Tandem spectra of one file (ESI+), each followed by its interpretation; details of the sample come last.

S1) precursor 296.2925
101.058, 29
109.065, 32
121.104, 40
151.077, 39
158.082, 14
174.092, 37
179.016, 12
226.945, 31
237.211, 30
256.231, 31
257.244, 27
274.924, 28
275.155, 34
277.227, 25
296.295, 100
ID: Ion formula probably C19H38NO+. A better scan would help confirm this. Some main peaks are unassigned, so the spectrum may be mixed. Observed at 361 s.

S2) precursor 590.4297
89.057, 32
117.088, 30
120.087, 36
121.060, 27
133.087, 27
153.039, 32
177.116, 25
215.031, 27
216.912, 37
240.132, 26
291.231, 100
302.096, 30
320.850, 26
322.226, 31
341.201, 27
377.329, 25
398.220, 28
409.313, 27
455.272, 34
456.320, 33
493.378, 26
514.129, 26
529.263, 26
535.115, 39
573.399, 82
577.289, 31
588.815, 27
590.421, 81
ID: Ion formula probably C31H60NO9+. A better scan would help confirm this. Some main peaks are unassigned, so the spectrum may be mixed. Observed at 399 s.

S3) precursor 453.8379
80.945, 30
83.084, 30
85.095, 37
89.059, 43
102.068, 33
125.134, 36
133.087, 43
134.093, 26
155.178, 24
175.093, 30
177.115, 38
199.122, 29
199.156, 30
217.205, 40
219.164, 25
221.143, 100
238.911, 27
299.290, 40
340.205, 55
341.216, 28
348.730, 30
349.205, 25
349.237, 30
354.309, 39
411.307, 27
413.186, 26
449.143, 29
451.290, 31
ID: Small ions: 155.178 C11H23+, 89.059 C4H9O2+, 83.084 C6H11+. Possible markers: 89.059 (polyethylene glycol unit). No confident formula. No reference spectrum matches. Observed at 464 s.

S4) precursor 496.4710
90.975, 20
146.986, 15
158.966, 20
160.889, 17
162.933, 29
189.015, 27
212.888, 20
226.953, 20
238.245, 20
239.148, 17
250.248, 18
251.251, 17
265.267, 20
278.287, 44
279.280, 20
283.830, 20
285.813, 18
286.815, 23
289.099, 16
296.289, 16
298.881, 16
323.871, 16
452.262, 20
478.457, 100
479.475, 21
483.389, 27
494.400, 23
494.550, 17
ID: Losses from the precursor: H2O to 478.457. No confident formula. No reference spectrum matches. Observed at 570 s.

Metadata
Organism: Homo sapiens
Acquired on: maXis
Time: week 8.5
Material: skin swab, Foot
Clinical group: healthy
Method: C18 positive ESI, maXis Q-TOF
Treatment: personal products resumed
Title: BP-Microbiome Skin samples 12 volunteers
